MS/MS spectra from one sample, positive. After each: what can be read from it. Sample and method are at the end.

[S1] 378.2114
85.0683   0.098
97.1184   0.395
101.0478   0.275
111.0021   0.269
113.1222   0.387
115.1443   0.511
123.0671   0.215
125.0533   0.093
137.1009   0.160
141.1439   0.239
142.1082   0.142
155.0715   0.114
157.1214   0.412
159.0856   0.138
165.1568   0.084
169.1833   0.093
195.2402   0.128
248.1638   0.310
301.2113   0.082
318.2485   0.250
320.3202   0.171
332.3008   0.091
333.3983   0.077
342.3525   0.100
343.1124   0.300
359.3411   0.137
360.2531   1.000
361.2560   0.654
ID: Tentative composition C17H32NO8+. A better scan would help confirm this. RT = 8.1 min

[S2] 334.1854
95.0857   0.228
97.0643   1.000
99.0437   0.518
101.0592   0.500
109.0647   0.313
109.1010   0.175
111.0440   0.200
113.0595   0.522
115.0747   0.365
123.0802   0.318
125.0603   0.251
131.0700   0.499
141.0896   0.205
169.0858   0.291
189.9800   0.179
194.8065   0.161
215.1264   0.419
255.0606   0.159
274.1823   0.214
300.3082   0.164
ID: Tentative composition C15H28NO7+. This spectrum alone may not be enough to confirm it. Estimated probability 0.80. RT = 8.1 min.
Peak formulas, by exact mass: 95.0857 C7H11+; 97.0643 C6H9O+; 99.0437 C5H7O2+; 101.0592 C5H9O2+; 109.0647 C7H9O+; 109.1010 C8H13+; 111.0440 C6H7O2+; 113.0595 C6H9O2+; 115.0747 C6H11O2+; 123.0802 C8H11O+; 125.0603 C7H9O2+; 131.0700 C6H11O3+; 169.0858 C9H13O3+; 215.1264 C11H19O4+

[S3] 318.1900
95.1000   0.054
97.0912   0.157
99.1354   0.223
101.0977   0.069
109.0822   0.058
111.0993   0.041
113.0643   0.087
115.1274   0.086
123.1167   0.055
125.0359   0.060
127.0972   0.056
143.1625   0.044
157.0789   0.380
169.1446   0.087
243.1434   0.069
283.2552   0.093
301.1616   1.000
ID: Ion formula C15H28NO6+; adduct and structure open. A better scan would help confirm this. RT = 8.2 min

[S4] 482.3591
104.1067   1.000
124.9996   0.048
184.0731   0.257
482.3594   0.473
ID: Probably LPC O-16:0, C24H52NO6P, as [M+H]+. Estimated probability 0.84. RT = 8.3 min.
Peak formulas, by exact mass: 104.1067 C5H14NO+; 124.9996 C2H6O4P+; 184.0731 C5H15NO4P+; 482.3594 C24H53NO6P+ (precursor)

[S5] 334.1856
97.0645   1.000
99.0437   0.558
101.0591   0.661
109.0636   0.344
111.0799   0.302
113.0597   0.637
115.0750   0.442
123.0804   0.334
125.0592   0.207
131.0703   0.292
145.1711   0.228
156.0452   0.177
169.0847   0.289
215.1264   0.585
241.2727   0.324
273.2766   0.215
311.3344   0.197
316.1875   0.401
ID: Tentative composition C15H28NO7+. This spectrum alone may not be enough to confirm it. Estimated probability 0.76. RT = 8.4 min.
Peak formulas, by exact mass: 97.0645 C6H9O+; 99.0437 C5H7O2+; 101.0591 C5H9O2+; 111.0799 C7H11O+; 113.0597 C6H9O2+; 115.0750 C6H11O2+; 123.0804 C8H11O+; 125.0592 C7H9O2+; 131.0703 C6H11O3+; 169.0847 C9H13O3+; 215.1264 C11H19O4+

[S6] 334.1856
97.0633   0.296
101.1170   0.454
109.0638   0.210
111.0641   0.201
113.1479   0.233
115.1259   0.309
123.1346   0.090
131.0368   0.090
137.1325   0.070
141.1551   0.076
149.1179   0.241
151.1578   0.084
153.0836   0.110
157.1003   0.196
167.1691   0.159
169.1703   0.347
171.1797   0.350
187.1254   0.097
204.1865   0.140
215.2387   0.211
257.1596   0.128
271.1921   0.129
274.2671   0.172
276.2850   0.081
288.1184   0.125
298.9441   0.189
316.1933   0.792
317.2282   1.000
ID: Low-mass fragments fit 137.1325 C10H17+. RT = 8.4 min

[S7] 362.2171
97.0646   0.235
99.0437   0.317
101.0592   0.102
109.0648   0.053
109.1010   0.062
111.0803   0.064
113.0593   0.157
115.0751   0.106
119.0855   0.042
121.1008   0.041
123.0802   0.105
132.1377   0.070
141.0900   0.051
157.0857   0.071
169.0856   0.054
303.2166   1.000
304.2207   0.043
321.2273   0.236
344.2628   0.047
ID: C17H32NO7+; most likely C17H28O7 as [M+NH4]+. No structure assigned. A better scan would help confirm this. Estimated probability 0.72. RT = 8.4 min.
Peak formulas, by exact mass: 97.0646 C6H9O+; 99.0437 C5H7O2+; 101.0592 C5H9O2+; 109.0648 C7H9O+; 109.1010 C8H13+; 111.0803 C7H11O+; 113.0593 C6H9O2+; 115.0751 C6H11O2+; 119.0855 C9H11+; 121.1008 C9H13+; 123.0802 C8H11O+; 141.0900 C8H13O2+; 157.0857 C8H13O3+; 169.0856 C9H13O3+; 303.2166 C16H31O5+ (loss of CHNO2)

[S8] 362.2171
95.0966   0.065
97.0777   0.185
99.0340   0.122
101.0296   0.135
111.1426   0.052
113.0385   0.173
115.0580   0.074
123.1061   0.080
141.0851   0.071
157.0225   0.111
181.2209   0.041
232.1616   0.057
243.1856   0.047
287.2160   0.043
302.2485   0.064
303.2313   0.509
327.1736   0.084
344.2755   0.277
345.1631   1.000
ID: Tentative composition C17H32NO7+. A better scan would help confirm this. RT = 8.4 min

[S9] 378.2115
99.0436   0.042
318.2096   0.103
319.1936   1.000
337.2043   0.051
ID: Tentative composition C17H32NO8+. This spectrum alone may not be enough to confirm it. Much of the strong signal is not assigned to this ion. RT = 8.4 min

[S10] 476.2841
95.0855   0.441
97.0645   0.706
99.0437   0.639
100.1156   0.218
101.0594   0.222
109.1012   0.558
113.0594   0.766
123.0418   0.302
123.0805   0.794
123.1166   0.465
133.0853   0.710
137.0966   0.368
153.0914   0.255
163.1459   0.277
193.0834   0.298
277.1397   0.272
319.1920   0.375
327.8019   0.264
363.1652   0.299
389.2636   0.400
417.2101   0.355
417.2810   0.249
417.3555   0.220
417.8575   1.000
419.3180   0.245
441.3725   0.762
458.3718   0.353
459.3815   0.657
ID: Tentative composition C23H42NO9+. Estimated probability 0.52. RT = 8.5 min.
Peak formulas, by exact mass: 95.0855 C7H11+; 97.0645 C6H9O+; 99.0437 C5H7O2+; 101.0594 C5H9O2+; 109.1012 C8H13+; 113.0594 C6H9O2+; 123.0805 C8H11O+; 123.1166 C9H15+; 133.0853 C6H13O3+; 137.0966 C9H13O+; 153.0914 C9H13O2+; 363.1652 C16H27O9+; 417.2101 C20H33O9+ (loss of C3H9N)

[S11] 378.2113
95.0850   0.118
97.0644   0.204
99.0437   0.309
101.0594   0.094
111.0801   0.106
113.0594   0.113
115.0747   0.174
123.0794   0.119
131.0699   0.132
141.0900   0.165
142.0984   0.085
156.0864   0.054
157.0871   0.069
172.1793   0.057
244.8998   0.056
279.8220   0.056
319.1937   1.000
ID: Tentative composition C17H32NO8+. This spectrum alone may not be enough to confirm it. Estimated probability 0.60. RT = 8.5 min.
Peak formulas, by exact mass: 95.0850 C7H11+; 97.0644 C6H9O+; 99.0437 C5H7O2+; 101.0594 C5H9O2+; 111.0801 C7H11O+; 113.0594 C6H9O2+; 115.0747 C6H11O2+; 123.0794 C8H11O+; 131.0699 C6H11O3+; 141.0900 C8H13O2+

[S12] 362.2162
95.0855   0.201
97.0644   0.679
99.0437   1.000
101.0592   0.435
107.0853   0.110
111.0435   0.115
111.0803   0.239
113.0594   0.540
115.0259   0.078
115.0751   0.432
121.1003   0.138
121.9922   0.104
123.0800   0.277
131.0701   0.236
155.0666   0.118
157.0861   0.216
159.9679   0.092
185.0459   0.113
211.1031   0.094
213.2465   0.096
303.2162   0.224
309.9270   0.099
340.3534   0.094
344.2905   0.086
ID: C17H32NO7+; most likely C17H28O7 as [M+NH4]+. No structure assigned. Estimated probability 0.77. RT = 8.6 min.
Peak formulas, by exact mass: 95.0855 C7H11+; 97.0644 C6H9O+; 99.0437 C5H7O2+; 101.0592 C5H9O2+; 107.0853 C8H11+; 111.0435 C6H7O2+; 111.0803 C7H11O+; 113.0594 C6H9O2+; 115.0751 C6H11O2+; 121.1003 C9H13+; 123.0800 C8H11O+; 131.0701 C6H11O3+; 157.0861 C8H13O3+; 303.2162 C16H31O5+ (loss of CHNO2)

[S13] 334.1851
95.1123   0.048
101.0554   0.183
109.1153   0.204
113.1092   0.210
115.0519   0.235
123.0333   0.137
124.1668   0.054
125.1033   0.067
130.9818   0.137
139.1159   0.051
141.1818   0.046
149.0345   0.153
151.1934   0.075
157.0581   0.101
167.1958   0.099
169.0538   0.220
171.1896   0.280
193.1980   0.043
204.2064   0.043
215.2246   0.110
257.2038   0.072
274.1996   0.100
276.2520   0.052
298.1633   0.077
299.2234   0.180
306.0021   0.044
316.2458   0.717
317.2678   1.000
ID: Tentative composition C15H28NO7+. A better scan would help confirm this. RT = 8.6 min

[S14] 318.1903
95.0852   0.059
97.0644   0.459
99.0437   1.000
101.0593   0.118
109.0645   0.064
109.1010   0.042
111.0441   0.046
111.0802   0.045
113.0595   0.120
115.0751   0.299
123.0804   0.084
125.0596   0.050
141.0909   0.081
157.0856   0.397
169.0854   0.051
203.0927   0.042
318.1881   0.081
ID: C15H28NO6+; most likely C15H24O6 as [M+NH4]+. No structure assigned. Estimated probability 0.87. RT = 8.7 min.
Peak formulas, by exact mass: 95.0852 C7H11+; 97.0644 C6H9O+; 99.0437 C5H7O2+; 101.0593 C5H9O2+; 109.0645 C7H9O+; 109.1010 C8H13+; 111.0441 C6H7O2+; 111.0802 C7H11O+; 113.0595 C6H9O2+; 115.0751 C6H11O2+; 123.0804 C8H11O+; 125.0596 C7H9O2+; 141.0909 C8H13O2+; 157.0856 C8H13O3+; 169.0854 C9H13O3+; 318.1881 C15H28NO6+ (precursor)
Possible structures for C15H24O6 [M+NH4]+ (probability): 11% CC=COC1C(C2COC(C)(C)O2)OC2OC(C)(C)OC21; 89% none of these

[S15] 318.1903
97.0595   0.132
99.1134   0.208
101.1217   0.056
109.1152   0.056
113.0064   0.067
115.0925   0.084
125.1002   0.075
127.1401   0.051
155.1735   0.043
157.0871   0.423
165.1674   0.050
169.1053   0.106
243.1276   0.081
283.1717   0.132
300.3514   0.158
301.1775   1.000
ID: Ion formula C15H28NO6+; adduct and structure open. A better scan would help confirm this. Much of the strong signal is not assigned to this ion. RT = 8.7 min

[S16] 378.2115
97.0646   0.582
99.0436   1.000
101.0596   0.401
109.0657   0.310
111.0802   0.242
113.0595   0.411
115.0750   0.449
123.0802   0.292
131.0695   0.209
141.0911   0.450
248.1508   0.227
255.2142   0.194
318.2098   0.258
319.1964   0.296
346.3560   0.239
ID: Tentative composition C17H32NO8+. This spectrum alone may not be enough to confirm it. Estimated probability 0.66. RT = 8.7 min.
Peak formulas, by exact mass: 97.0646 C6H9O+; 99.0436 C5H7O2+; 101.0596 C5H9O2+; 111.0802 C7H11O+; 113.0595 C6H9O2+; 115.0750 C6H11O2+; 123.0802 C8H11O+; 131.0695 C6H11O3+; 141.0911 C8H13O2+

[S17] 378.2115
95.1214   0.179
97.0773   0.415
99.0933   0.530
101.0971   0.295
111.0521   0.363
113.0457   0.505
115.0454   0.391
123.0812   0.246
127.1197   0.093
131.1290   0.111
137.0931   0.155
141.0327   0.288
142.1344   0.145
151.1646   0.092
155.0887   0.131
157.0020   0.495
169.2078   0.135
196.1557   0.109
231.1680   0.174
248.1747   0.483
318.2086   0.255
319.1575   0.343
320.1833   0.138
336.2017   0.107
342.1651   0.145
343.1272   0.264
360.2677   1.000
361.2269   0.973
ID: Neutral losses: C2H2O to 336.2017. Low-mass fragments fit 131.1290 C5H15N4+. RT = 8.7 min

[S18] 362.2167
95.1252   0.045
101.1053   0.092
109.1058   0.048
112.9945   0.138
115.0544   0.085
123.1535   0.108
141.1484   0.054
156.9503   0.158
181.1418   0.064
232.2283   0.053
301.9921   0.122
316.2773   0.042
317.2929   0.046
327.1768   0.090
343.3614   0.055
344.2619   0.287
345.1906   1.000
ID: C17H32NO7+; most likely C17H28O7 as [M+NH4]+. No structure assigned. A better scan would help confirm this. Estimated probability 0.75. RT = 8.7 min.
Peak formulas, by exact mass: 115.0544 C9H7+; 345.1906 C17H29O7+ (loss of NH3)

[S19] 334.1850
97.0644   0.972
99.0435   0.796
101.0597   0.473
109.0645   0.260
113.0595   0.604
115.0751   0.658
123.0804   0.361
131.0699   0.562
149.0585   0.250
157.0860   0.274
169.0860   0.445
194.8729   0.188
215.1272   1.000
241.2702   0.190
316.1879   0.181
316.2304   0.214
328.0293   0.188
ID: C15H28NO7+; most likely C15H24O7 as [M+NH4]+. No structure assigned. A better scan would help confirm this. Estimated probability 0.75. RT = 8.7 min.
Peak formulas, by exact mass: 97.0644 C6H9O+; 99.0435 C5H7O2+; 101.0597 C5H9O2+; 109.0645 C7H9O+; 113.0595 C6H9O2+; 115.0751 C6H11O2+; 123.0804 C8H11O+; 131.0699 C6H11O3+; 149.0585 C9H9O2+; 157.0860 C8H13O3+; 169.0860 C9H13O3+; 215.1272 C11H19O4+

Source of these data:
Species: Homo sapiens
MS platform: LTQ Velos ETD
Sample: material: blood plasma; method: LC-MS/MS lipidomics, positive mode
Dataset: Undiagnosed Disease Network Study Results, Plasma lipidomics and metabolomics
